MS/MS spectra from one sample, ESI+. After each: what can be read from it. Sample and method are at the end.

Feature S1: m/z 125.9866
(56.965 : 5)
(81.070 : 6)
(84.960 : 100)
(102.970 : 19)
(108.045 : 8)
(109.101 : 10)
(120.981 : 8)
Likely calcium adduct ion: CaC3H4NO2+. Estimated probability 0.65. Retention time: 1.9 min.

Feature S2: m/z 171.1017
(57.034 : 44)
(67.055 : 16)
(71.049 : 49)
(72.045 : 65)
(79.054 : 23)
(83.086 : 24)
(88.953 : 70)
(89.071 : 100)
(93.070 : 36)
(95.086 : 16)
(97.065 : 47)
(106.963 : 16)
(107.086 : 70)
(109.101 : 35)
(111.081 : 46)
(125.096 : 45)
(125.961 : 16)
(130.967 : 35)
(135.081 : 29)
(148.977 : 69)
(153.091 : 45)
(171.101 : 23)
Likely formula C9H14O3 ([M+H]+, ion C9H15O3+). Estimated probability 0.85. Retention time: 2.0 min.
Peak formulas, by exact mass: 57.034 C3H5O+; 67.055 C5H7+; 71.049 C4H7O+; 79.054 C6H7+ (C3H8O3 lost); 83.086 C6H11+ (C3H4O3 lost); 93.070 C7H9+ (C2H6O3 lost); 95.086 C7H11+ (C2H4O3 lost); 97.065 C6H9O+ (C3H6O2 lost); 107.086 C8H11+ (CH2O2 + H2O lost); 109.101 C8H13+ (CH2O3 lost); 111.081 C7H11O+ (C2H4O2 lost); 125.096 C8H13O+ (CH2O2 lost); 135.081 C9H11O+ (2 H2O lost); 153.091 C9H13O2+ (H2O lost); 171.101 C9H15O3+ (precursor)

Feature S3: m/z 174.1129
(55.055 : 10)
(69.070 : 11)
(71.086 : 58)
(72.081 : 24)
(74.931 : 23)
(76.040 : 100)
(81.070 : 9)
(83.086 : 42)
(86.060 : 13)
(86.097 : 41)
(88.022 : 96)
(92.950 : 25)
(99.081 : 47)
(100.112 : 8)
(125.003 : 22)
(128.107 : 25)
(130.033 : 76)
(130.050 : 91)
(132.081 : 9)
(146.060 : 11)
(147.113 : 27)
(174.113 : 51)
Losses from the precursor: CH2O2 to 128.107, C2H5NO2 to 99.081. Fragments with one fitting formula: 130.050 C5H8NO3+, 128.107 C7H14NO+, 100.112 C6H14N+, 99.081 C6H11O+, 86.097 C5H12N+, 86.060 C4H8NO+, 83.086 C6H11+, 81.070 C6H9+, 76.040 C2H6NO2+, 72.081 C4H10N+, 71.086 C5H11+, 69.070 C5H9+, 55.055 C4H7+. Retention time: 2.2 min.

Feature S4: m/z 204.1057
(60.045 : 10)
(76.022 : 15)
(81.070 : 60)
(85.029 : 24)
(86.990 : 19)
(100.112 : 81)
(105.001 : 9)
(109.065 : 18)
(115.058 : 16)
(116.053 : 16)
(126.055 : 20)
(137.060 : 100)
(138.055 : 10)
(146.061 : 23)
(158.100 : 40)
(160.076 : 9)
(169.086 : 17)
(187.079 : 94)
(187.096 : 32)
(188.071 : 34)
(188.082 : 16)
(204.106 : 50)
Likely formula C9H17NO2S ([M+H]+, ion C9H18NO2S+). Likely class: Carboxylic acids and derivatives. Estimated probability 0.98. Retention time: 2.4 min.
Peak formulas, by exact mass: 60.045 C2H6NO+; 76.022 C2H6NS+; 81.070 C6H9+; 85.029 C4H5O2+; 86.990 C3H3OS+; 100.112 C6H14N+; 105.001 C3H5O2S+ (C6H13N lost); 109.065 C7H9O+ (C2H9NOS lost); 115.058 C6H11S+ (C3H7NO2 lost); 116.053 C5H10NS+ (C4H8O2 lost); 126.055 C6H8NO2+ (C3H10S lost); 158.100 C8H16NS+ (CH2O2 lost); 187.079 C9H15O2S+ (NH3 lost); 204.106 C9H18NO2S+ (precursor)
Candidates for C9H17NO2S [M+H]+, with the chance of each: 2-pentyl-1,3-thiazolidine-4-carboxylic acid, CCCCCC1NC(C(=O)O)CS1 (0.26); 2-pentan-2-yl-1,3-thiazolidine-4-carboxylic acid, CCCC(C)C1NC(C(=O)O)CS1 (0.14); not listed (0.60)

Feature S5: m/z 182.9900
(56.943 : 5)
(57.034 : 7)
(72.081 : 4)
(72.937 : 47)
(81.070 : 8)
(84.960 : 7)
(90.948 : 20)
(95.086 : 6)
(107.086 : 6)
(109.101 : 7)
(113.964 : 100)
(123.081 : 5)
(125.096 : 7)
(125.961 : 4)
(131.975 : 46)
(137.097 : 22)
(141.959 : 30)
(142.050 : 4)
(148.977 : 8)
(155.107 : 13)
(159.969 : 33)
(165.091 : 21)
Likely inorganic or metal-containing ion. Estimated probability 0.80. Retention time: 2.4 min.

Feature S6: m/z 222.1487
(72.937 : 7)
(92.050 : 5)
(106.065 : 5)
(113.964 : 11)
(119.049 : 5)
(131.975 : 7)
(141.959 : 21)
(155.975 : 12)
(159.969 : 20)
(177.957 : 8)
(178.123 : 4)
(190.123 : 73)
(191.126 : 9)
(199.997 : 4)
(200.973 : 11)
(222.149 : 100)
Tentative composition C13H20NO2+. The call may need more than this one scan. Retention time: 2.5 min.

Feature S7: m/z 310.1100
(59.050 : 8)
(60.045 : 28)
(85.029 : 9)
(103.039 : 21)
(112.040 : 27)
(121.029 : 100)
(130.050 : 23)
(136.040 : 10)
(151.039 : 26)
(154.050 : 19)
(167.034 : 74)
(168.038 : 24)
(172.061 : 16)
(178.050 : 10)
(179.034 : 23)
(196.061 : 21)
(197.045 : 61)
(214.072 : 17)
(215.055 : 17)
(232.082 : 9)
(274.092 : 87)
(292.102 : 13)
Fragments with one fitting formula: 154.050 C7H8NO3+, 130.050 C5H8NO3+, 112.040 C5H6NO2+, 103.039 C4H7O3+, 85.029 C4H5O2+, 60.045 C2H6NO+, 59.050 C3H7O+. Retention time: 2.5 min.

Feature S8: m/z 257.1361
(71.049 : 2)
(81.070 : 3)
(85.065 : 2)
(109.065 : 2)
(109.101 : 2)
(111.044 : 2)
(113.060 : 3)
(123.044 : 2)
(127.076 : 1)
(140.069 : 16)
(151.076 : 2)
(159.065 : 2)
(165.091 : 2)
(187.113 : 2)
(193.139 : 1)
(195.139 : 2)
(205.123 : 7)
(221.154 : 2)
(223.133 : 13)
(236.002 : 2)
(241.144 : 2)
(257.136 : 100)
Tentative composition C11H22NaO5+. Another ion of the same compound would help confirm this. Retention time: 2.6 min.

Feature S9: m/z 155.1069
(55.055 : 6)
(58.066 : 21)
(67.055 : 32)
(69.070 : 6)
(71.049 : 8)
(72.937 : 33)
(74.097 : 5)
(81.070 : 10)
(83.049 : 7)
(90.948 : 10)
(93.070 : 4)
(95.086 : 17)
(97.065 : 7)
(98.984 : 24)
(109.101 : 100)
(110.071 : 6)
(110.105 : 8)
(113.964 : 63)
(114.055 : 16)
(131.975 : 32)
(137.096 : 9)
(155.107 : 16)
Likely formula C9H14O2 ([M+H]+, ion C9H15O2+). Much of the strong signal is not assigned to this ion. Retention time: 2.6 min.

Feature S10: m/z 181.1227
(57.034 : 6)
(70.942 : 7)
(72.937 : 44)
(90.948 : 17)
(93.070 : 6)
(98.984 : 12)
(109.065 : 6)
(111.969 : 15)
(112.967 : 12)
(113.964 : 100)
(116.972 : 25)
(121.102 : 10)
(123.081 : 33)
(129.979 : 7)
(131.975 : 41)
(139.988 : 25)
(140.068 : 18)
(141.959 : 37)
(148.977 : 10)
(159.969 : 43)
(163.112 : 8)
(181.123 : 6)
Tentative composition C11H17O2+. Another ion of the same compound would help confirm this. Much of the strong signal is not assigned to this ion. Retention time: 2.7 min.

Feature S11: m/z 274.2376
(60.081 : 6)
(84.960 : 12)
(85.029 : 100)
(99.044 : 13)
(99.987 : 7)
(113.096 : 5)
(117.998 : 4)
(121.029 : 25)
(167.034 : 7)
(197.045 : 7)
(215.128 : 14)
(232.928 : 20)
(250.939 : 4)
Tentative composition C15H32NO3+. Estimated probability 0.57. Retention time: 2.9 min.
Peak formulas, by exact mass: 60.081 C3H10N+; 85.029 C4H5O2+; 99.044 C5H7O2+; 113.096 C7H13O+

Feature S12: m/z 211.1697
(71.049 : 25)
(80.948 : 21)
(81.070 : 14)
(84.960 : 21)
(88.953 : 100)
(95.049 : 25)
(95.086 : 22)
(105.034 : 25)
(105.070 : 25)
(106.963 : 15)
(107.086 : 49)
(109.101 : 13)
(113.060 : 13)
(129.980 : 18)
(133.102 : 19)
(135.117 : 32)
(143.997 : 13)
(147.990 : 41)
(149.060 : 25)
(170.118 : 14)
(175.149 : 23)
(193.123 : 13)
Likely formula C13H22O2 ([M+H]+, ion C13H23O2+). Retention time: 2.9 min.

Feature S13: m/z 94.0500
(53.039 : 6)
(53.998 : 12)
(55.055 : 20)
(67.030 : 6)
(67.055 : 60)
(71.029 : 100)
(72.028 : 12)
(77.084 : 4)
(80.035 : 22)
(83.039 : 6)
Unassigned. Retention time: 2.9 min.

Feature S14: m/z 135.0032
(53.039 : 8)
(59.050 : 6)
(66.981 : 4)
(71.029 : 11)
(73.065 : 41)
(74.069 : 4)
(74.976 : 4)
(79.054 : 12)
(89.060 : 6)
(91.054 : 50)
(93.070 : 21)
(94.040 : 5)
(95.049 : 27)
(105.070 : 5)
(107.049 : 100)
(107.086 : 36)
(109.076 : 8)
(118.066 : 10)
Unassigned. Retention time: 2.9 min.

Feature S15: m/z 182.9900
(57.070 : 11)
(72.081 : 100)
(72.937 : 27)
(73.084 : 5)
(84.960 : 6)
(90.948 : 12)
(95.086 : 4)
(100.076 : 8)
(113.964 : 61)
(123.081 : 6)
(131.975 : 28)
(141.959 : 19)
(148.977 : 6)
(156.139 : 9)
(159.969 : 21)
Likely inorganic or metal-containing ion. A better scan would help confirm this. Estimated probability 0.78. Retention time: 3.0 min.

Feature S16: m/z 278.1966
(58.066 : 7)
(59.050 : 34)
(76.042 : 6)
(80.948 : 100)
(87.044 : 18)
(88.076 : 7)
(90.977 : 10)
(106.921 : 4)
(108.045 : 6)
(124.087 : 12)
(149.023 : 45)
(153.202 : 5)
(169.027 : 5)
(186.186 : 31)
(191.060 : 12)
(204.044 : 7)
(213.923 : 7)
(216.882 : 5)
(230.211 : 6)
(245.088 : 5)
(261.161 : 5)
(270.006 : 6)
Tentative composition C13H28NO5+. Another ion of the same compound would help confirm this. Retention time: 3.1 min.

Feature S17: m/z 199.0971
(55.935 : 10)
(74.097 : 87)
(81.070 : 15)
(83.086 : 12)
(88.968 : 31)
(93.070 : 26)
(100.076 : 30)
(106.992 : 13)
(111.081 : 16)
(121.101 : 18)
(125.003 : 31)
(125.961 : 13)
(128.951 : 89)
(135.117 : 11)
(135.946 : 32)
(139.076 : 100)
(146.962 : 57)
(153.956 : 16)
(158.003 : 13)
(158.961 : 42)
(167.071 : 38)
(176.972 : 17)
Tentative composition C10H15O4+. Much of the strong signal is not assigned to this ion. Retention time: 3.1 min.

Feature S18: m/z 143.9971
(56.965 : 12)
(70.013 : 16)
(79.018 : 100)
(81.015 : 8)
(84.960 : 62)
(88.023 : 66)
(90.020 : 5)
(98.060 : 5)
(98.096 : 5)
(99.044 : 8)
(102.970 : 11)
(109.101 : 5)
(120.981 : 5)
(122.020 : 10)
Fragments with one fitting formula: 79.018 C5H3O+. Retention time: 3.2 min.

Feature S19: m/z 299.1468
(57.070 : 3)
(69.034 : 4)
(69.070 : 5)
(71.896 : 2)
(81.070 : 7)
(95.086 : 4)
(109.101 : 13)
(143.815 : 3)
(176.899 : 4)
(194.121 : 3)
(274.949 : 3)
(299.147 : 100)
Fragments with one fitting formula: 109.101 C8H13+, 95.086 C7H11+, 81.070 C6H9+, 69.070 C5H9+, 69.034 C4H5O+, 57.070 C4H9+. Ranked ion formulas (unconfirmed): C19H23OS+, score 0.20; C13H24NaO6+, score 0.09. Retention time: 3.3 min.

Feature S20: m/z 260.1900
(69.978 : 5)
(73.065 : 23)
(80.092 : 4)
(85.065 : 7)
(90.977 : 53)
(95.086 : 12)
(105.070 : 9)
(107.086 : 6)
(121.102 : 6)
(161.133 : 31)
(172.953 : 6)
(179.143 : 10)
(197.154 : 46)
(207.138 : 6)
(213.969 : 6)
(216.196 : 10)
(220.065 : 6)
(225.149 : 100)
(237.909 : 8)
Fragments with one fitting formula: 95.086 C7H11+. Retention time: 3.4 min.

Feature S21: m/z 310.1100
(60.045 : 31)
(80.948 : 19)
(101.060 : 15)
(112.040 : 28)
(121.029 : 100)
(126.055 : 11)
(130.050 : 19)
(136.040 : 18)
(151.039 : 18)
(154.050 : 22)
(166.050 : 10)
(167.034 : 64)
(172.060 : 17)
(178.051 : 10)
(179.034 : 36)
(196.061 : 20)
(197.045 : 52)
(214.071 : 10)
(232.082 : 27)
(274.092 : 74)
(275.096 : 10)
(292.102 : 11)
Fragments with one fitting formula: 154.050 C7H8NO3+, 130.050 C5H8NO3+, 126.055 C6H8NO2+, 112.040 C5H6NO2+, 101.060 C5H9O2+, 60.045 C2H6NO+. Retention time: 3.4 min.

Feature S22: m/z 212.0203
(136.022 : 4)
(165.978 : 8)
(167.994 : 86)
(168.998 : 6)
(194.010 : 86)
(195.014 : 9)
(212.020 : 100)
Likely 2-(1,3-benzothiazol-2-ylsulfanyl)ethanol, OCCSc1nc2ccccc2s1 (C9H9NOS2, [M+H]+). Likely class: Benzothiazoles. Estimated probability 0.79. Retention time: 3.4 min.
Peak formulas, by exact mass: 136.022 C7H6NS+ (C2H4OS lost); 165.978 C7H4NS2+ (C2H6O lost); 167.994 C7H6NS2+ (C2H4O lost); 194.010 C9H8NS2+ (H2O lost); 212.020 C9H10NOS2+ (precursor)
Candidates for C9H9NOS2 [M+H]+, with the chance of each: 2-(1,3-benzothiazol-2-ylsulfanyl)ethanol, OCCSc1nc2ccccc2s1 (0.79); not listed (0.21)

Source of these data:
Sample origin: Mus musculus
MS platform: Q Exactive
Sample metadata: material: blood plasma; time: 10 weeks
Study: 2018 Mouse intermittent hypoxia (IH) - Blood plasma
